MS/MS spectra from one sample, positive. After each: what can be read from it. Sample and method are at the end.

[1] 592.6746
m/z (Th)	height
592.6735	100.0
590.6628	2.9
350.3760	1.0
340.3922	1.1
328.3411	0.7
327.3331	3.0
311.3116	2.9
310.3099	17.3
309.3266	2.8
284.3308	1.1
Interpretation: Best ion formula, uncertain: C41H86N+. Retention 9.4 min.

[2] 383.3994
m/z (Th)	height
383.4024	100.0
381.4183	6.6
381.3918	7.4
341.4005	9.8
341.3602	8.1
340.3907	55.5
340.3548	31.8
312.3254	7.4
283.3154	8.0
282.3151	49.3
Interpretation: Composition C24H51N2O+; not identified further. A better scan would help confirm this. Retention 9.5 min.

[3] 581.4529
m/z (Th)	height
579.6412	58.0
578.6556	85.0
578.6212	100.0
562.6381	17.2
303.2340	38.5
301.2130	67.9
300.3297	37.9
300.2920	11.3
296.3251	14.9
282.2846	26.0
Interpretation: Composition C36H62NaO4+; not identified further. A better scan would help confirm this. Some main peaks are unassigned, so the spectrum may be mixed. Retention 9.5 min.

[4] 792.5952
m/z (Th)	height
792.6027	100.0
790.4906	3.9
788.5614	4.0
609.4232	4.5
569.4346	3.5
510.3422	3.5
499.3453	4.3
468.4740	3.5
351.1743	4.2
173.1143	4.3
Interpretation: Composition C44H83NNaO9+; not identified further. This ion alone may not settle the call. Retention 9.5 min.

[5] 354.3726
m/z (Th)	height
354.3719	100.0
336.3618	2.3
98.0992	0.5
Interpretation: Best ion formula, uncertain: C23H48NO+. Retention 9.5 min.
Possible structures for C23H47NO [M+H]+ (probability): 3-[[(Z)-icos-11-enyl]amino]propan-1-ol, CCCCCCCCC=CCCCCCCCCCCNCCCO: 0.07 | 1-octadecylpiperidin-4-ol, CCCCCCCCCCCCCCCCCCN1CCC(O)CC1: 0.03 | other: 0.90
Peak formulas, by exact mass: 336.3618: C23H46N+ loss of H2O | 354.3719: precursor

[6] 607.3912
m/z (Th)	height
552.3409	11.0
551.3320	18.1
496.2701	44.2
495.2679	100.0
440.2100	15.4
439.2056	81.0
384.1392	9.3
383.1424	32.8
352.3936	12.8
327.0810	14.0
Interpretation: Likely formula C38H55O4P ([M+H]+, ion C38H56O4P+). Likely class: Organic phosphoric acids and derivatives. Retention 9.6 min.
Possible structures for C38H55O4P [M+H]+ (probability): CC(C)(C)c1ccc(OP(=O)(Oc2ccc(C(C)(C)C)cc2C(C)(C)C)Oc2ccc(C(C)(C)C)cc2C(C)(C)C)cc1 (in silico): 0.20 | other: 0.80
Peak formulas, by exact mass: 383.1424: C22H24O4P+ | 439.2056: C26H32O4P+ | 495.2679: C30H40O4P+ | 551.3320: C34H48O4P+ loss of C4H8 | 552.3409: C34H49O4P+•

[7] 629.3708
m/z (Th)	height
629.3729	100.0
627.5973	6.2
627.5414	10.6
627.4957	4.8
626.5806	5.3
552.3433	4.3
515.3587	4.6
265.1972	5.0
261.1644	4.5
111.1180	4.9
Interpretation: Best ion formula, uncertain: C38H55NaO4P+. This ion alone may not settle the call. Retention 9.6 min.

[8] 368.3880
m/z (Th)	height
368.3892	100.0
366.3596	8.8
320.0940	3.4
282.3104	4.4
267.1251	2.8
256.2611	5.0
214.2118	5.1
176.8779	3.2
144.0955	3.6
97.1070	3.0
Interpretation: Best ion formula, uncertain: C24H50NO+. A better scan would help confirm this. Retention 9.6 min.

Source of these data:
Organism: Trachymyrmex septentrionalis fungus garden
Instrument: maXis
Sample: material: fungus garden; method: C18 reversed phase, ESI positive, maXis Q-TOF; extract: dichloromethane:methanol 2:1
Study: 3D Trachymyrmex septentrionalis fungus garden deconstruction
